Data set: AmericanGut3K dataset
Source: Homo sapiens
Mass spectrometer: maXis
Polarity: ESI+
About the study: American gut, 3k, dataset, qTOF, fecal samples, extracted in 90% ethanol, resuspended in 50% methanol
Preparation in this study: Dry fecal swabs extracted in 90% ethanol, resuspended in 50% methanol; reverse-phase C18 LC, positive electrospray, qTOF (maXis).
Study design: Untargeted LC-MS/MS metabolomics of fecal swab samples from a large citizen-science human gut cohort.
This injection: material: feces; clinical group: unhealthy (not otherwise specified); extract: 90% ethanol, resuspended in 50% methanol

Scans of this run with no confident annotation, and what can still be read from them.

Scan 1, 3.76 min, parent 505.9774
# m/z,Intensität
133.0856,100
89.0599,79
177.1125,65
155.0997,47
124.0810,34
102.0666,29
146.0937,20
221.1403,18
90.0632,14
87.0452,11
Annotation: Low-mass fragments fit 89.0599 C4H9O2+. Formula: undetermined. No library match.

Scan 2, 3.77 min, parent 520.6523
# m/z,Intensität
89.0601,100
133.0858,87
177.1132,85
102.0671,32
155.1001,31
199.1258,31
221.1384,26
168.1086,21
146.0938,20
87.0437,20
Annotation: Low-mass fragments fit 89.0601 C4H9O2+, 87.0437 C4H7O2+. Formula: undetermined. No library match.

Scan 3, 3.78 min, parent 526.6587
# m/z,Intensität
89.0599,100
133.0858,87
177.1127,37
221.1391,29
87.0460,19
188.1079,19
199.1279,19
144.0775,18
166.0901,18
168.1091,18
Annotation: Low-mass fragments fit 89.0599 C4H9O2+. Formula: undetermined. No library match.

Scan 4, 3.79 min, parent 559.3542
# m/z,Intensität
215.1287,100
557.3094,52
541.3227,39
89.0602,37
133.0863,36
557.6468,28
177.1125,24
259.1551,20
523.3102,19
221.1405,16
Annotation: Low-mass fragments fit 89.0602 C4H9O2+. Formula: undetermined. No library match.

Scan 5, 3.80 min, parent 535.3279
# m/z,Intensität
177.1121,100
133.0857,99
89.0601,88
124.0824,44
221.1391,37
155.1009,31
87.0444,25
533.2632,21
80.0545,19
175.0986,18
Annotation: Best ion formula, uncertain: C30H47O8+. This scan alone may not settle the call.

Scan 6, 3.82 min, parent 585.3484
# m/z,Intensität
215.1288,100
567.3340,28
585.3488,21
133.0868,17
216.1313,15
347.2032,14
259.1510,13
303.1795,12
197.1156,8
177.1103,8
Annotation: Best ion formula, uncertain: C27H53O13+. This scan alone may not settle the call.

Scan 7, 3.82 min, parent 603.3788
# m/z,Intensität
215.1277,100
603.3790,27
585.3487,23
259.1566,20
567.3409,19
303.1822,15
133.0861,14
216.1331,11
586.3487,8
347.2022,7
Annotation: Formula: undetermined. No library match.

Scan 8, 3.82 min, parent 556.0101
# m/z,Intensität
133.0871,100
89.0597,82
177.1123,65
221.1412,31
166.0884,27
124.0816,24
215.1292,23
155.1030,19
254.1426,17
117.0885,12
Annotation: Low-mass fragments fit 89.0597 C4H9O2+. Formula: undetermined. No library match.

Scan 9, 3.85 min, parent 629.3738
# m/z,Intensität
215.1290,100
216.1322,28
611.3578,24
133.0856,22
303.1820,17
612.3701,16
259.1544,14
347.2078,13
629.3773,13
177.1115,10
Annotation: Best ion formula, uncertain: C29H57O14+. This scan alone may not settle the call.

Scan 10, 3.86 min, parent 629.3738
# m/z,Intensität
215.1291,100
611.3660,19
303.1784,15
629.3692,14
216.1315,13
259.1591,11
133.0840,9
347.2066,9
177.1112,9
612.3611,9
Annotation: Best ion formula, uncertain: C29H57O14+. This scan alone may not settle the call.

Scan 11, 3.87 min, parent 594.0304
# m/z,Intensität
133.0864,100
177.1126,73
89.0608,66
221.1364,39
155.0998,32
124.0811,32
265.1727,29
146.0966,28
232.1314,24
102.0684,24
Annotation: Low-mass fragments fit 146.0966 C10H12N+. Formula: undetermined. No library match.

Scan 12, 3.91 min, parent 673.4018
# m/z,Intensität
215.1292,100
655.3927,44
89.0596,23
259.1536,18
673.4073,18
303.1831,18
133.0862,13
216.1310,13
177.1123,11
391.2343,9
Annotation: Precursor loses H2O to 655.3927. C31H61O15+; most likely C31H60O15 as [M+H]+. No structure assigned.

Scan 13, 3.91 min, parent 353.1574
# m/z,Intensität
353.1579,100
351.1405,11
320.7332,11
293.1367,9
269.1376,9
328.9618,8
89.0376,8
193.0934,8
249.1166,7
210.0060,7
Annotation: Precursor loses C2H4O2 to 293.1367. Best ion formula, uncertain: C16H26NaO7+. This scan alone may not settle the call.

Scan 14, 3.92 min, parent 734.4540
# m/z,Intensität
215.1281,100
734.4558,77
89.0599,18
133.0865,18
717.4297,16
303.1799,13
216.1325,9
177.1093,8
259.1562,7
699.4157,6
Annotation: C33H68NO16+; most likely C33H64O16 as [M+NH4]+. No structure assigned.
Chance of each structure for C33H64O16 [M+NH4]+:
O=C(O)CCCCCCCC(=O)OCCOCCOCCOCCOCCOCCOCCOCCOCCOCCOCCOCCO (in silico) (19%)
none of these (81%)

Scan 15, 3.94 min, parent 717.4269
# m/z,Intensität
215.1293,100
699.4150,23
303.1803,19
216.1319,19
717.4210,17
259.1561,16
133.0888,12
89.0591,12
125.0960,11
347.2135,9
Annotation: Precursor loses H2O to 699.4150. Composition C33H65O16+; not identified further. This scan alone may not settle the call.

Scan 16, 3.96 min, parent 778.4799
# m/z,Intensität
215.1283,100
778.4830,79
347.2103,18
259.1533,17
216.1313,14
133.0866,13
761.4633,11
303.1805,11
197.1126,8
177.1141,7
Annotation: C35H72NO17+; most likely C35H68O17 as [M+NH4]+. No structure assigned. This scan alone may not settle the call.
Chance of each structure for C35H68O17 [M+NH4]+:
O=C(O)CCCCCCCC(=O)OCCOCCOCCOCCOCCOCCOCCOCCOCCOCCOCCOCCOCCO (in silico) (17%)
none of these (83%)

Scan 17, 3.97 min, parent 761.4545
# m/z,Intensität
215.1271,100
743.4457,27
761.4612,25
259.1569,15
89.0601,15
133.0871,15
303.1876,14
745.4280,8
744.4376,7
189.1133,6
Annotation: Precursor loses H2O to 743.4457. C35H69O17+; most likely C35H68O17 as [M+H]+. No structure assigned. This scan alone may not settle the call.
Chance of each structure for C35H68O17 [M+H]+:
O=C(O)CCCCCCCC(=O)OCCOCCOCCOCCOCCOCCOCCOCCOCCOCCOCCOCCOCCO (in silico) (15%)
none of these (85%)

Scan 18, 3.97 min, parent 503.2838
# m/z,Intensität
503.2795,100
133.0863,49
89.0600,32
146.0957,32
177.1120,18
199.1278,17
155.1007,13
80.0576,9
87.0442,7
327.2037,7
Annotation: Best ion formula, uncertain: C23H44NaO10+. Another ion of the same compound would help confirm this.

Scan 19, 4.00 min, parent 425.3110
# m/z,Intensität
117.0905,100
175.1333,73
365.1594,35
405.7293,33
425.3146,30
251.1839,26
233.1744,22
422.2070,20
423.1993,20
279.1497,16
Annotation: Tentatively PPG (7), CC(O)COC(C)COC(C)COC(C)COC(C)COC(C)COC(C)CO (C21H44O8, [M+H]+).

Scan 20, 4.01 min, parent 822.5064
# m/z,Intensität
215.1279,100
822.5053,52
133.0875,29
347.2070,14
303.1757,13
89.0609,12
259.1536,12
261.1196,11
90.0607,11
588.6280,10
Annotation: Composition C37H76NO18+; not identified further. This scan alone may not settle the call.

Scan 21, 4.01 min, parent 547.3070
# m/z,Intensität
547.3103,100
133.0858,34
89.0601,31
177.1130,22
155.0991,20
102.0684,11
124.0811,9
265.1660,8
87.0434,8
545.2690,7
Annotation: Best ion formula, uncertain: C27H47O11+. This scan alone may not settle the call.

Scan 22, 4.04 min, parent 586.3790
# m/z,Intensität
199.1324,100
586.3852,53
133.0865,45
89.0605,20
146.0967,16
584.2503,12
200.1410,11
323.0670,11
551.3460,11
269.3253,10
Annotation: Low-mass fragments fit 146.0967 C10H12N+, 89.0605 C4H9O2+. Formula: undetermined. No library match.

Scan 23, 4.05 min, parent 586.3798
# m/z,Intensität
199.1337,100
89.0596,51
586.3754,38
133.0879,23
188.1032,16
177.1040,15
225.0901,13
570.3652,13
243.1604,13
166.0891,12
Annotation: Best ion formula, uncertain: C27H56NO12+. This scan alone may not settle the call.

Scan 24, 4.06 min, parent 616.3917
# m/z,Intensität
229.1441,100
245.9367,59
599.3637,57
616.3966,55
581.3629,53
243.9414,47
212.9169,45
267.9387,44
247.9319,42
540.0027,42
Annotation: Precursor loses NH3 to 599.3637. Formula: undetermined. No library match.

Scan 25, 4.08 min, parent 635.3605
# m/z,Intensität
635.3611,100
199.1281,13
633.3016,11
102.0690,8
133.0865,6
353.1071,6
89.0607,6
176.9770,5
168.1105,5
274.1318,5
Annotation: Best ion formula, uncertain: C29H56NaO13+. Another ion of the same compound would help confirm this.

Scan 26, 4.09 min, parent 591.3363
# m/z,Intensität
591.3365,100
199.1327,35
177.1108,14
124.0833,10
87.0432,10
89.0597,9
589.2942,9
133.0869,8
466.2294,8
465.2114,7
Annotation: Best ion formula, uncertain: C29H51O12+. This scan alone may not settle the call.

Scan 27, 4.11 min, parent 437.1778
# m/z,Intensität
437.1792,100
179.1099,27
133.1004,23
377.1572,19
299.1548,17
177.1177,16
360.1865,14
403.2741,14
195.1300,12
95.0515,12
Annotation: Precursor loses C2H4O2 to 377.1572. Best ion formula, uncertain: C20H30NaO9+. This scan alone may not settle the call.

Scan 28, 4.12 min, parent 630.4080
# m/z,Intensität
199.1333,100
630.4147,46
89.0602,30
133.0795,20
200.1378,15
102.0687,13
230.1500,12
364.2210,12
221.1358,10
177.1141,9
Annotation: C29H60NO13+; most likely C29H56O13 as [M+NH4]+. No structure assigned. This scan alone may not settle the call.

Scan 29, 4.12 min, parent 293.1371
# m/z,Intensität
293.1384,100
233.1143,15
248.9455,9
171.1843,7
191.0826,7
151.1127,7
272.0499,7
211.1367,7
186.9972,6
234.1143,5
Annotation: Precursor loses C2H4O2 to 233.1143. Formula: undetermined. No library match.

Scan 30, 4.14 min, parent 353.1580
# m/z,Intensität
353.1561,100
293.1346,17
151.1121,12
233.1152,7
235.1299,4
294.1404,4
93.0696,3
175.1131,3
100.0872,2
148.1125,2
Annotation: Best ion formula, uncertain: C16H26NaO7+.

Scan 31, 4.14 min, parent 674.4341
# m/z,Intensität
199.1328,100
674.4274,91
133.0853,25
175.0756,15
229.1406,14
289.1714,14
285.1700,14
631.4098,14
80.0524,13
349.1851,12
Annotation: Best ion formula, uncertain: C31H64NO14+. This scan alone may not settle the call.

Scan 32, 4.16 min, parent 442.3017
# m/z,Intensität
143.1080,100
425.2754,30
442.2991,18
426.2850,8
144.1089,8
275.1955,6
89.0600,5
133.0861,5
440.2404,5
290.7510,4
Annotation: Precursor loses NH3 to 425.2754. Best ion formula, uncertain: C20H44NO9+. Another ion of the same compound would help confirm this.

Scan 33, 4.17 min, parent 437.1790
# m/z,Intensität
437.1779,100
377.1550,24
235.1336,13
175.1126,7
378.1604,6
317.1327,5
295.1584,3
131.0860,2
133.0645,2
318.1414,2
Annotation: C20H30NaO9+; most likely C20H30O9 as [M+Na]+. No structure assigned. This scan alone may not settle the call.
Chance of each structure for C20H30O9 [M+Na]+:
C=C(CCOC(C)=O)CC1CC(OC(C)=O)C(OC(C)=O)C(CCOC(C)=O)O1 (6%)
C=CC(CC(COC(C)=O)OC(C)=O)OC(C=C)CC(COC(C)=O)OC(C)=O (4%)
none of these (90%)

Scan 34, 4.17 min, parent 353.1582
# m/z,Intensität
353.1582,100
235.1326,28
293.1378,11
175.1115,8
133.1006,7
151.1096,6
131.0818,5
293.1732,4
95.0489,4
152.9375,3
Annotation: Precursor loses C2H4O2 to 293.1378. Best ion formula, uncertain: C16H26NaO7+. This scan alone may not settle the call.
